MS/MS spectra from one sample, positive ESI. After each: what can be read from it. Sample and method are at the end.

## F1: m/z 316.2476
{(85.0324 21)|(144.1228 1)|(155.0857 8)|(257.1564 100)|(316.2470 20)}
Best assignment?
Composition C17H34NO4+; not identified further. This scan alone may not settle the call. Much of the strong signal is not assigned to this ion. Retention time: 202 s.

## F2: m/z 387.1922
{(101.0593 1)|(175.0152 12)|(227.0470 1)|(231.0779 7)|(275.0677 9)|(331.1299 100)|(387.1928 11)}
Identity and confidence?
Ranked ion formulas (unconfirmed): C19H32O6P+ (score 0.39, explains 100%). Losses from the precursor: C4H8 to 331.1299. Retention time: 269 s.

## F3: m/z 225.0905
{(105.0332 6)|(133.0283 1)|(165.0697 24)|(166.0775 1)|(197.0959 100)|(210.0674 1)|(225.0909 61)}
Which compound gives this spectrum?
[M+H-H2O]+ of C15H14O3; best candidate, uncertain: methyl 2-hydroxy-2,2-diphenylacetate, COC(=O)C(O)(c1ccccc1)c1ccccc1. Confidence 0.69. Retention time: 253 s.
Structure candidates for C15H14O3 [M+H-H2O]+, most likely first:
methyl 2-hydroxy-2,2-diphenylacetate, COC(=O)C(O)(c1ccccc1)c1ccccc1: 69%
not listed: 31%
Peak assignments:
105.0332 = C7H5O+
165.0697 = C13H9+
197.0959 = C14H13O+
225.0909 = C15H13O2+ (precursor)

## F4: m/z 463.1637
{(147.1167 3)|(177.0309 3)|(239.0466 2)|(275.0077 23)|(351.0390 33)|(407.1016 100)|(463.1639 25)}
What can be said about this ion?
Ranked ion formulas (unconfirmed): C20H33O8P2+ (score 0.15, explains 100%). Losses from the precursor: C4H8 to 407.1016. Retention time: 264 s.

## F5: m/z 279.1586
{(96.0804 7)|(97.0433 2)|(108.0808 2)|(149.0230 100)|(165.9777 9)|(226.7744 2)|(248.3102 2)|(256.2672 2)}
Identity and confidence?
Likely formula C16H22O4 ([M+H]+, ion C16H23O4+). Confidence 0.88. Retention time: 220 s.
Structure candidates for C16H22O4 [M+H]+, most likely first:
Dibutyl phthalate, CCCCOC(=O)c1ccccc1C(=O)OCCCC: 23%
Diisobutyl phthalate, CC(C)COC(=O)c1ccccc1C(=O)OCC(C)C: 7%
Octyl hydrogen phthalate, CCCCCCCCOC(=O)c1ccccc1C(=O)O: 6%
not listed: 64%
Peak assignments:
149.0230 = C8H5O3+

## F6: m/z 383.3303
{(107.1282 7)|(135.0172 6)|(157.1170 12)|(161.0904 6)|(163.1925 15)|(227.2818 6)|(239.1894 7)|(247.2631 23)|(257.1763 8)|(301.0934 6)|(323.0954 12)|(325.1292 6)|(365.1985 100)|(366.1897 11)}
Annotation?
Tentative composition C27H43O+. This scan alone may not settle the call. Retention time: 205 s.

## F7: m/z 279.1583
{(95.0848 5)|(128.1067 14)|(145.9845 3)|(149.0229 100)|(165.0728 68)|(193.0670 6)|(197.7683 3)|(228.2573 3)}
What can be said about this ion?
Likely formula C16H22O4 ([M+H]+, ion C16H23O4+). Confidence 0.98. Retention time: 275 s.
Structure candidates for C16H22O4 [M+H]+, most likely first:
Dibutyl phthalate, CCCCOC(=O)c1ccccc1C(=O)OCCCC: 26%
Diisobutyl phthalate, CC(C)COC(=O)c1ccccc1C(=O)OCC(C)C: 11%
Octyl hydrogen phthalate, CCCCCCCCOC(=O)c1ccccc1C(=O)O: 5%
di-sec-butyl phthalate, CCC(C)OC(=O)c1ccccc1C(=O)OC(C)CC: 5%
MEHP, CCCCC(CC)COC(=O)c1ccccc1C(=O)O: 5%
not listed: 48%
Peak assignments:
95.0848 = C7H11+
149.0229 = C8H5O3+

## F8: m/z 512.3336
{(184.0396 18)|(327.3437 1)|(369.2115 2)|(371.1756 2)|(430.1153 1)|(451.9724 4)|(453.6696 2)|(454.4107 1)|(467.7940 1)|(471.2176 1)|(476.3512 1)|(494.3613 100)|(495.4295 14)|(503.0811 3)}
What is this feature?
Composition C24H51NO8P+; not identified further. This scan alone may not settle the call. Much of the strong signal is not assigned to this ion. Retention time: 224 s.

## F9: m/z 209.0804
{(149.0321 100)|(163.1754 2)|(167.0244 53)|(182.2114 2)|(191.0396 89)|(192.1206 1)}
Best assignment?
Tentative composition C11H13O4+. This scan alone may not settle the call. Much of the strong signal is not assigned to this ion. Retention time: 210 s.

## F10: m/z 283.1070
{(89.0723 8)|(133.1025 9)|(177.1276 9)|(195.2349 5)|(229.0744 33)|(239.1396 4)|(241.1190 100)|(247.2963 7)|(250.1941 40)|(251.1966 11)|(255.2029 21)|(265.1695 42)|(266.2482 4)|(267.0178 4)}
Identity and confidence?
Tentative composition C16H15N2O3+. This scan alone may not settle the call. Much of the strong signal is not assigned to this ion. Retention time: 188 s.

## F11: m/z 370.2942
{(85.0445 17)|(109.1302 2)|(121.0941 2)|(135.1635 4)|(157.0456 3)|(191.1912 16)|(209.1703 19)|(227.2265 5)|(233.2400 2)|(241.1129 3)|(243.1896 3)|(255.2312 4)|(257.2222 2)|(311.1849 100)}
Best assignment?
Tentative composition C21H40NO4+. This scan alone may not settle the call. Much of the strong signal is not assigned to this ion. Retention time: 302 s.

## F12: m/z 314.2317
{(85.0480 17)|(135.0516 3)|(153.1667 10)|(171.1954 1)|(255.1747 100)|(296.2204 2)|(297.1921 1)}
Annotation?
Tentative composition C17H32NO4+. This scan alone may not settle the call. Much of the strong signal is not assigned to this ion. Retention time: 183 s.

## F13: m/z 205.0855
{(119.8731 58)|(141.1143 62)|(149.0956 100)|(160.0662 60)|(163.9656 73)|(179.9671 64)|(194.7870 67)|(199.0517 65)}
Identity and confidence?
Tentative composition C12H13O3+. This scan alone may not settle the call. Retention time: 258 s.

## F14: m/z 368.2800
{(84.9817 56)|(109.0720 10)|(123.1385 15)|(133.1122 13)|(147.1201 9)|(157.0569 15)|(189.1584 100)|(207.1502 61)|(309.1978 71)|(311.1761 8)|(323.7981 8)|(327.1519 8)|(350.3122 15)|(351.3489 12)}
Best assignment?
Tentative composition C21H38NO4+. This scan alone may not settle the call. Much of the strong signal is not assigned to this ion. Retention time: 242 s.

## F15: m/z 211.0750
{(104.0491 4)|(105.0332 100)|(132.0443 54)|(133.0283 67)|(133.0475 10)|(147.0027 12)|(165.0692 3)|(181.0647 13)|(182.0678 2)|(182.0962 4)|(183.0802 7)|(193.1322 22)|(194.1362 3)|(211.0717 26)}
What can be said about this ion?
Tentative composition C14H11O2+. Confidence 0.68. Retention time: 260 s.
Structure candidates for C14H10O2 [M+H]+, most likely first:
Benzil, O=C(C(=O)c1ccccc1)c1ccccc1: 23%
9,10-Dihydroxyanthracene, Oc1c2ccccc2c(O)c2ccccc12: 4%
not listed: 73%
Peak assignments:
105.0332 = C7H5O+
133.0283 = C8H5O2+
181.0647 = C13H9O+
183.0802 = C13H11O+

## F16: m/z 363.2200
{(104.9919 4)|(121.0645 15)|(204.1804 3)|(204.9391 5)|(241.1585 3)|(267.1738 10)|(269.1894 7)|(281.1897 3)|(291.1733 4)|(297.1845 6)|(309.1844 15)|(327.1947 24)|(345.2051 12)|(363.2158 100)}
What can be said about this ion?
Probably not a sample metabolite as such: calcium adduct ion, CaC17H38NO2Cl+. Confidence 0.60. Retention time: 178 s.

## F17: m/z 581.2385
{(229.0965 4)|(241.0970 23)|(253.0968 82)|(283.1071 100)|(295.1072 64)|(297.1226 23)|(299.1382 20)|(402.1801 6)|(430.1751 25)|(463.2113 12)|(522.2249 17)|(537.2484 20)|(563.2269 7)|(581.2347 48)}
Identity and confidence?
Likely formula C33H32N4O6 ([M+H]+, ion C33H33N4O6+). Confidence 0.74. Retention time: 189 s.
Structure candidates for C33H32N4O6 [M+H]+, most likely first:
C#CC1=C(C)C(=O)NC1=Cc1[nH]c(C=C2N=C(C=C3NC(=O)C(C=C)=C3C)C(C)=C2CCC(=O)O)c(CCC(=O)O)c1C (in silico): 7%
C=CC1=C(C)C(=Cc2[nH]c(C=C3NC(=O)C(C=CC(=O)O)=C3C)c(C)c2C=C)N=C1C=C1NC(=O)C(CCC(=O)O)=C1C (in silico): 3%
not listed: 90%
Peak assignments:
229.0965 = C13H13N2O2+
241.0970 = C14H13N2O2+
253.0968 = C15H13N2O2+
283.1071 = C16H15N2O3+
295.1072 = C17H15N2O3+
297.1226 = C17H17N2O3+
299.1382 = C17H19N2O3+
402.1801 = C24H24N3O3+
430.1751 = C25H24N3O4+
537.2484 = C32H33N4O4+
563.2269 = C33H31N4O5+
581.2347 = C33H33N4O6+ (precursor)

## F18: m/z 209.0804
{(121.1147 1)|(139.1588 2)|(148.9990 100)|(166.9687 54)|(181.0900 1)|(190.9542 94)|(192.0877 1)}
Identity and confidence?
Tentative composition C11H13O4+. This scan alone may not settle the call. Much of the strong signal is not assigned to this ion. Retention time: 252 s.

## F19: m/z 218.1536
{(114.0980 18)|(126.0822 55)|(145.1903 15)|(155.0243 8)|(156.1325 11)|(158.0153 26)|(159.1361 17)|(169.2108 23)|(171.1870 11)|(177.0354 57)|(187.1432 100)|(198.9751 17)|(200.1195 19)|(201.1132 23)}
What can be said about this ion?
Tentative composition C14H20NO+. This scan alone may not settle the call. Much of the strong signal is not assigned to this ion. Retention time: 209 s.

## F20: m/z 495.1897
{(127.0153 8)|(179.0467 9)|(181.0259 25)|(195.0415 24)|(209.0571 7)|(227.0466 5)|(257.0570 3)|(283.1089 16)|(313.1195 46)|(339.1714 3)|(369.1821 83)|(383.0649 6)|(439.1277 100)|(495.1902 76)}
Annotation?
Ranked ion formulas (unconfirmed): C21H37O9P2+ (score 0.59, explains 100%). If right, neutral C21H36O9P2, [M+H]+. Under C21H37O9P2+: fragments: 439.1277 C17H29O9P2+, 383.0649 C13H21O9P2+, 369.1821 C19H30O5P+, 313.1195 C15H22O5P+, 283.1089 C14H20O4P+, 227.0466 C10H12O4P+, 209.0571 C7H14O5P+, 195.0415 C6H12O5P+, 181.0259 C5H10O5P+, 179.0467 C6H12O4P+, 127.0153 C2H8O4P+. Losses from the precursor: C4H8 to 439.1277. Retention time: 256 s.

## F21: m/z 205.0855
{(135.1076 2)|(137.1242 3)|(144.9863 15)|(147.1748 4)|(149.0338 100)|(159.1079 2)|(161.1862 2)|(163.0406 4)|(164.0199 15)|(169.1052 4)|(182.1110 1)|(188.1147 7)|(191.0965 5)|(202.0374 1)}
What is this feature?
Tentative composition C12H13O3+. This scan alone may not settle the call. Much of the strong signal is not assigned to this ion. Retention time: 222 s.

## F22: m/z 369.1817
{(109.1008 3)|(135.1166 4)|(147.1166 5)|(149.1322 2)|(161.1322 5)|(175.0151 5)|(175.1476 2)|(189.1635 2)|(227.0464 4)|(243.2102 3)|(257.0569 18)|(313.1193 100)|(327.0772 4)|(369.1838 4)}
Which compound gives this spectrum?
Ranked ion formulas (unconfirmed): C19H30O5P+ (score 0.37, explains 86%). Losses from the precursor: C4H8 to 313.1193. Retention time: 289 s.

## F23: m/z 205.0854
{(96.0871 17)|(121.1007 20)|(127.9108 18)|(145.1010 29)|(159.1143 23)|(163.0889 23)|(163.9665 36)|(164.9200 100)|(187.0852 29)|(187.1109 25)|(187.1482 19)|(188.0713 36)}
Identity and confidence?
Tentative composition C12H13O3+. This scan alone may not settle the call. Retention time: 191 s.

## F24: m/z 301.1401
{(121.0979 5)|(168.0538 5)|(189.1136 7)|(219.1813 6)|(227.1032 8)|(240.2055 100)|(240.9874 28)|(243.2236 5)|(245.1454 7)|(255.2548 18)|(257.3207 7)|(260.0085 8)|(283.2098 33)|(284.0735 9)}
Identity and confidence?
Composition C16H22NaO4+; not identified further. This ion alone may not settle the call. Retention time: 292 s.

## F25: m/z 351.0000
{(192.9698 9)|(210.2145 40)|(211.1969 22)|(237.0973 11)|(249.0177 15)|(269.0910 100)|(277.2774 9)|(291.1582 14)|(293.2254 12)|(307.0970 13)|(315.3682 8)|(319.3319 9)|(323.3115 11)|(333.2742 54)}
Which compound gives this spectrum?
Probably not a sample metabolite as such: salt cluster ion, C8H12O8Na5+. This scan alone may not settle the call. Confidence 0.95. Retention time: 164 s.

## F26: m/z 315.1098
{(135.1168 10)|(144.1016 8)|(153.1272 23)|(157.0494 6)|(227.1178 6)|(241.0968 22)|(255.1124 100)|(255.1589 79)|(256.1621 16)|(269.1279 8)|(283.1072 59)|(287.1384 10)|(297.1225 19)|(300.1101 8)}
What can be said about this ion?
By mass alone: 157.0494 C7H9O4+, 153.1272 C10H17O+, 144.1016 C7H14NO2+, 135.1168 C10H15+. Retention time: 176 s.

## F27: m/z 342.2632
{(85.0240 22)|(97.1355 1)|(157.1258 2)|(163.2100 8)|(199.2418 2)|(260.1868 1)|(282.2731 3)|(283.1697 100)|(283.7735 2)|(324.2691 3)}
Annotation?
Tentative composition C19H36NO4+. This scan alone may not settle the call. Much of the strong signal is not assigned to this ion. Retention time: 228 s.

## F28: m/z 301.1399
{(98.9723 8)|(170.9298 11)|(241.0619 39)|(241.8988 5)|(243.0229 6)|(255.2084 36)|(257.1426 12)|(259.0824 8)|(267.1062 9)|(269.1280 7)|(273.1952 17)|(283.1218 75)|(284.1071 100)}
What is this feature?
Tentative composition C16H22NaO4+. This scan alone may not settle the call. Retention time: 186 s.

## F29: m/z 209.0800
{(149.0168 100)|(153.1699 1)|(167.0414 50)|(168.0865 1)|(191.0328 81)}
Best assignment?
Tentative composition C11H13O4+. Much of the strong signal is not assigned to this ion. Retention time: 303 s.

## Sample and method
Species: Homo sapiens
Instrument: LTQ Velos ETD
Study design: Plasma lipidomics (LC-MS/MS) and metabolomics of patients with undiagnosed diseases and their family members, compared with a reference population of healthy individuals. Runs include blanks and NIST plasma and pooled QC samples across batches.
This injection: material: blood plasma; method: LC-MS/MS lipidomics, positive mode; clinical group: undiagnosed disease network participant (proband or relative)
Dataset: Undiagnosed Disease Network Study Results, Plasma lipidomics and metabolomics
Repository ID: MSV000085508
